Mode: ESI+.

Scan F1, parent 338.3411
59.0623 16.9
60.0825 4.6
69.0693 4.9 [C5H9+]
83.0854 3.9 [C6H11+]
121.1011 4.7 [C9H13+]
125.0963 4.3 [C8H13O+]
135.1159 6.0 [C10H15+]
303.3045 8.4 [C22H39+ loss of H2O + NH3]
321.3148 16.4 [C22H41O+ loss of NH3]
338.3416 100.0 [C22H44NO+ (precursor)]
Call: Best ion formula, uncertain: C22H44NO+. (p = 0.89). Retention time: 4.0 min.

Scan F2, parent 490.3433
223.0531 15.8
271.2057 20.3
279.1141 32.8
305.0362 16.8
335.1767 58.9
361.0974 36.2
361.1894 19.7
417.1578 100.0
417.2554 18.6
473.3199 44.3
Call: Best ion formula, uncertain: C29H49NO3P+. A better scan would help confirm this. Retention time: 4.6 min.

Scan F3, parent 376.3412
57.0720 8.3
71.0884 5.4
123.1163 5.4 [C9H15+]
267.2693 24.5 [C18H35O+]
285.2734 6.1
341.3052 100.0 [C21H41O3+ loss of H2O + NH3]
357.1962 6.0
357.2773 6.0
359.3169 62.0 [C21H43O4+ loss of NH3]
376.3425 12.3 [C21H46NO4+ (precursor)]
Call: Likely formula C21H42O4 ([M+NH4]+, ion C21H46NO4+). A better scan would help confirm this. (p = 0.89). Retention time: 3.7 min.

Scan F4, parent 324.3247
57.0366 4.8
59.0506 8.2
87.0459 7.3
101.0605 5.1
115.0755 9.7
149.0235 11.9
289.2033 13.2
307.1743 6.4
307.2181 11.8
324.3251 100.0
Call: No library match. No confident formula. Small ions: 115.0755 C6H11O2+, 101.0605 C5H9O2+. Retention time: 3.8 min.

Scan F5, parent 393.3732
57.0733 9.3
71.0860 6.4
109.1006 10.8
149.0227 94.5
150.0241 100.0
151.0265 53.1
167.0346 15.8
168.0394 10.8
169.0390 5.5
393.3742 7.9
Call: Best ion formula, uncertain: C26H49O2+. Another ion of the same compound would help confirm this. Some main peaks are unassigned, so the spectrum may be mixed. Retention time: 4.6 min.

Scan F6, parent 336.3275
149.0234 5.1
151.0949 7.8
241.1205 6.9
279.1602 11.5
307.2138 13.4
319.2977 15.9 [C22H39O+ loss of NH3]
324.2037 11.0
324.2342 22.3
324.3270 100.0
336.3238 35.5 [C22H42NO+ (precursor)]
Call: Best ion formula, uncertain: C22H42NO+. (p = 0.59). Retention time: 3.8 min.

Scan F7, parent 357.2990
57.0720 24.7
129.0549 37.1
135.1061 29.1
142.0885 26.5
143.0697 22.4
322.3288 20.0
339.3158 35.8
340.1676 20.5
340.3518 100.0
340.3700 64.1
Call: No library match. No confident formula. Small ions: 129.0549 C6H9O3+. Retention time: 4.1 min.

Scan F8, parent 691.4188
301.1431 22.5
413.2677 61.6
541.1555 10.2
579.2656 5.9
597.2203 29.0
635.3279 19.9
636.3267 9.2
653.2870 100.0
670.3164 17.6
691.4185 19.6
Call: Likely formula C40H60O8 ([M+Na]+, ion C40H60NaO8+). Some main peaks are unassigned, so the spectrum may be mixed. Retention time: 3.7 min.

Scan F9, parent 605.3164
229.0014 3.9 [C5H11O6P2+]
361.0904 4.0
399.1469 4.8 [C19H29O5P2+]
417.1581 94.3 [C19H31O6P2+]
427.2563 3.6
429.2437 10.9
467.2440 22.4
531.2758 5.3 [C30H45O4P2+ loss of C3H6O2]
531.3682 58.3
605.3158 100.0 [C33H51O6P2+ (precursor)]
Call: Likely formula C33H50O6P2 ([M+H]+, ion C33H51O6P2+). A better scan would help confirm this. (p = 0.82). Retention time: 4.6 min.
Ranked candidates for C33H50O6P2 [M+H]+: Bis (2,4-di-tert-butylphenyl) pentaerythritol diphosphite, CC(C)(C)c1ccc(OP2OCC3(CO2)COP(Oc2ccc(C(C)(C)C)cc2C(C)(C)C)OC3)c(C(C)(C)C)c1 0.24 | CC(C)(C)c1cccc(C(C)(C)C)c1OP1OCC2(CO1)COP(Oc1c(C(C)(C)C)cccc1C(C)(C)C)OC2 0.05 | CC(C)Cc1ccc(OP2OCC3(COP(Oc4ccc(C(C)(C)C)cc4CC(C)C)OC3)CO2)c(C(C)(C)C)c1 0.03 | something else 0.68

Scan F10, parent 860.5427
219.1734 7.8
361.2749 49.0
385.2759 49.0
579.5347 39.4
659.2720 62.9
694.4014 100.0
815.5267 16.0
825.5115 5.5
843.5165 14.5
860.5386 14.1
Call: Best ion formula, uncertain: C48H79NO10P+. Retention time: 4.6 min.

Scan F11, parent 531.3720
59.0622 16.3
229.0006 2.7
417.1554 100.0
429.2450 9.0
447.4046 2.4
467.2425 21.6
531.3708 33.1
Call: Best ion formula, uncertain: C31H52N2O3P+. Another ion of the same compound would help confirm this. Some main peaks are unassigned, so the spectrum may be mixed. Retention time: 4.6 min.

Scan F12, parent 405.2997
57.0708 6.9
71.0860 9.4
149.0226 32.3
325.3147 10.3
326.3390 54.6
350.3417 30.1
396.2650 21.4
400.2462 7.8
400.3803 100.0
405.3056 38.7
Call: Best ion formula, uncertain: C25H41O4+. A better scan would help confirm this. Some main peaks are unassigned, so the spectrum may be mixed. Retention time: 4.3 min.

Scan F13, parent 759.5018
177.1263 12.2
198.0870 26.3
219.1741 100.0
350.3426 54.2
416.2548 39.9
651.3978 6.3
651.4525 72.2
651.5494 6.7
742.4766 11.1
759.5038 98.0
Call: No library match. No confident formula. Retention time: 4.5 min.

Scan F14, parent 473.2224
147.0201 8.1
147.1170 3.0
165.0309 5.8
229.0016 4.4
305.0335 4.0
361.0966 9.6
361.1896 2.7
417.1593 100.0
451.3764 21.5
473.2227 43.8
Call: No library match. Candidate ion formulas, none certain: C23H39O6P2+ (score 0.21, explains 87%). Mass differences fit C4H8 to 417.1593. Retention time: 4.5 min.

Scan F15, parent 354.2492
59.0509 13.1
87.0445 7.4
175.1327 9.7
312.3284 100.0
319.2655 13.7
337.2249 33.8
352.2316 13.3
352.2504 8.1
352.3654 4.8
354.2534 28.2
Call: Best ion formula, uncertain: C16H36NO7+. The call may need more than this one scan. Some main peaks are unassigned, so the spectrum may be mixed. Retention time: 3.9 min.

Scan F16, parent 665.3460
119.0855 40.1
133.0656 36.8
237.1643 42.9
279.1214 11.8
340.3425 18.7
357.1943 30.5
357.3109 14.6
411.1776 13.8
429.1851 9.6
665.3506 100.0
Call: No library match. No confident formula. Small ions: 119.0855 C9H11+. Retention time: 4.2 min.

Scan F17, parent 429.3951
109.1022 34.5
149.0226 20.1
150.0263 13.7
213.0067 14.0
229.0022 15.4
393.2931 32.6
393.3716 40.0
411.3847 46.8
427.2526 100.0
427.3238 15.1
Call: Likely formula C26H52O4 ([M+H]+, ion C26H53O4+). Some main peaks are unassigned, so the spectrum may be mixed. Retention time: 4.6 min.

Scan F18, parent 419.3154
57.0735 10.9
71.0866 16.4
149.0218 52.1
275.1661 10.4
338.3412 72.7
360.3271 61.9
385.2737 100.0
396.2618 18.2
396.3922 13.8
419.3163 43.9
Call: Best ion formula, uncertain: C26H43O4+. Some main peaks are unassigned, so the spectrum may be mixed. Retention time: 4.5 min.

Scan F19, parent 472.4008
174.1488 5.5 [C9H20NO2+]
311.2947 18.2 [C20H39O2+]
413.2695 10.7
427.3152 3.5
427.3787 14.5 [C26H51O4+ loss of CH3NO]
444.2847 4.1
444.3248 3.8
444.3460 4.0
444.4035 100.0 [C26H54NO4+ loss of CO]
472.3984 29.8 [C27H54NO5+ (precursor)]
Call: Best ion formula, uncertain: C27H54NO5+. (p = 0.82). Retention time: 4.4 min.

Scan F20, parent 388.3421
101.0595 5.1 [C5H9O2+]
111.0443 10.9 [C6H7O2+]
129.0537 54.1 [C6H9O3+]
147.0638 32.2
241.1785 16.7
259.1892 23.2 [C14H27O4+]
301.1414 100.0
301.2545 5.5
371.2026 4.9
371.3173 69.1 [C22H43O4+ loss of NH3]
Call: Likely formula C22H42O4 ([M+NH4]+, ion C22H46NO4+). A better scan would help confirm this. (p = 0.92). Retention time: 4.2 min.
Ranked candidates for C22H42O4 [M+NH4]+: Di(2-ethylhexyl) adipate, CCCCC(CC)COC(=O)CCCCC(=O)OCC(CC)CCCC 0.42 | Dioctyl adipate, CCCCCCCCOC(=O)CCCCC(=O)OCCCCCCCC 0.22 | something else 0.36

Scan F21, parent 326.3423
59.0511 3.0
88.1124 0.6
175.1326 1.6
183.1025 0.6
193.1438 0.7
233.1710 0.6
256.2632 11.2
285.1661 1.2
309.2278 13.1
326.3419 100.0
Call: Likely formula C21H43NO ([M+H]+, ion C21H44NO+). Retention time: 4.1 min.

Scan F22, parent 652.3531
163.1123 5.2 [C11H15O+]
219.1745 7.1 [C15H23O+]
341.3089 4.4
467.1401 6.6 [C22H29O7P2+]
478.3918 15.0
505.3501 5.8
523.2036 17.3
579.2678 25.9
635.3254 100.0 [C34H53O7P2+ loss of NH3]
652.3471 4.6 [C34H56NO7P2+ (precursor)]
Call: Best ion formula, uncertain: C34H56NO7P2+. (p = 0.57). Retention time: 3.7 min.

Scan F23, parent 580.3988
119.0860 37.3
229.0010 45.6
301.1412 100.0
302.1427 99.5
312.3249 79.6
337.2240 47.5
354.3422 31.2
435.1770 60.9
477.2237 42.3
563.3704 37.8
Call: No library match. No confident formula. Mass differences fit NH3 to 563.3704. Small ions: 119.0860 C9H11+. Retention time: 3.9 min.

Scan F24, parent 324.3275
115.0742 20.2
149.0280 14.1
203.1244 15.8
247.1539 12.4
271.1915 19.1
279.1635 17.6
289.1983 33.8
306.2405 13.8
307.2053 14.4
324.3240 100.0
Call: Best ion formula, uncertain: C21H42NO+. The call may need more than this one scan. Some main peaks are unassigned, so the spectrum may be mixed. Retention time: 4.3 min.

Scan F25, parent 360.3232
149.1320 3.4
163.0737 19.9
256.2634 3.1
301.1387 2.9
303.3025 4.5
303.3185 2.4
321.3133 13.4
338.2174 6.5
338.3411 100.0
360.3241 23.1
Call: Best ion formula, uncertain: C22H43NNaO+. Some main peaks are unassigned, so the spectrum may be mixed. Retention time: 4.0 min.

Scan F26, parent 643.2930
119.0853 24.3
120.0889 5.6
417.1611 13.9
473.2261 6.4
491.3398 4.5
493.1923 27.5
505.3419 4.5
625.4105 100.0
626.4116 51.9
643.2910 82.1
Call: Best ion formula, uncertain: C33H50NaO7P2+. A better scan would help confirm this. Retention time: 4.5 min.

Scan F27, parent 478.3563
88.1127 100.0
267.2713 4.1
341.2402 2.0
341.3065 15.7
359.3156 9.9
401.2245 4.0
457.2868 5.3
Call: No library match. Candidate ion formulas, none certain: C25H52NO5S+ (score 0.24, explains 55%). Small ions: 88.1127 C5H14N+. Retention time: 3.7 min.

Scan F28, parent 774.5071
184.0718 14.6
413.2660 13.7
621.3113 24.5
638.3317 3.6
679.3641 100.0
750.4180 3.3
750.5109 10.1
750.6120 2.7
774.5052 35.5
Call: Best ion formula, uncertain: C44H73NO8P+. Some main peaks are unassigned, so the spectrum may be mixed. Retention time: 4.5 min.

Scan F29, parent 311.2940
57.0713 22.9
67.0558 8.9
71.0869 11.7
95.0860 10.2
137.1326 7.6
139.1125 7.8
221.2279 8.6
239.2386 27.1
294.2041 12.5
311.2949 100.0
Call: Best ion formula, uncertain: C20H39O2+. A better scan would help confirm this. Retention time: 3.8 min.

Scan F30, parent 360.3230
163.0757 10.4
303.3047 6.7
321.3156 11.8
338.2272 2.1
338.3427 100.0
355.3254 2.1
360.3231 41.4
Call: Best ion formula, uncertain: C22H43NNaO+. Some main peaks are unassigned, so the spectrum may be mixed. Retention time: 4.5 min.

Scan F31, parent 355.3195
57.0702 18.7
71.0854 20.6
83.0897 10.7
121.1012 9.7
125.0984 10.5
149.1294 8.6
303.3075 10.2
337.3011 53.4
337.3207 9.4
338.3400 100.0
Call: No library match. No confident formula. Small ions: 121.1012 C9H13+, 71.0854 C5H11+, 57.0702 C4H9+. Retention time: 4.7 min.

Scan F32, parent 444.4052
59.0609 5.6
156.1381 4.1 [C9H18NO+]
174.1484 11.6 [C9H20NO2+]
203.1301 3.3
239.2366 3.6 [C16H31O+]
311.2955 16.6 [C20H39O2+]
409.3784 5.4
427.3201 3.5
427.3761 15.3 [C26H51O4+ loss of NH3]
444.4039 100.0 [C26H54NO4+ (precursor)]
Call: Best ion formula, uncertain: C26H54NO4+. (p = 0.78). Retention time: 4.4 min.

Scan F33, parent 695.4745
219.1741 100.0 [C15H23O+]
242.1132 7.3 [C10H16N3O4+]
393.2953 5.4 [C19H41N2O6+]
460.2810 3.6
470.3318 5.9
483.3632 4.3 [C35H47O+]
580.5365 24.2
622.3869 5.0 [C36H52N3O6+ loss of C4H11N]
678.4445 28.1 [C40H60N3O6+ loss of NH3]
695.4726 61.3 [C40H63N4O6+ (precursor)]
Call: Best ion formula, uncertain: C40H63N4O6+. (p = 0.67). Retention time: 4.0 min.

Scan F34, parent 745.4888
163.1109 4.5 [C11H15O+]
219.1742 99.4 [C15H23O+]
665.3463 2.1
672.4042 3.1
728.4632 16.0 [C44H62N3O6+ loss of NH3]
745.4917 100.0 [C44H65N4O6+ (precursor)]
Call: [M+NH4]+ of C44H61N3O6; best candidate, uncertain: CC(C)(C)c1cc(Cn2c(=O)n(Cc3cc(C(C)(C)C)c(O)c(C(C)(C)C)c3)c(=O)n(Cc3cc(C(C)(C)C)c(O)c(C(C)(C)C)c3)c2=O)ccc1O. (p = 0.67). Retention time: 4.2 min.
Ranked candidates for C44H61N3O6 [M+NH4]+: CC(C)(C)c1cc(Cn2c(=O)n(Cc3cc(C(C)(C)C)c(O)c(C(C)(C)C)c3)c(=O)n(Cc3cc(C(C)(C)C)c(O)c(C(C)(C)C)c3)c2=O)ccc1O 0.67 | something else 0.33

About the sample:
Organism or sample type: Mus musculus
Sex: female
Time: 1 year old
Genotype: ABCA1/ABCG1 double knockout, RPE specific (Tyrosinase Cre)
Method: QTOF positive mode
Material: retinal tissue
Project: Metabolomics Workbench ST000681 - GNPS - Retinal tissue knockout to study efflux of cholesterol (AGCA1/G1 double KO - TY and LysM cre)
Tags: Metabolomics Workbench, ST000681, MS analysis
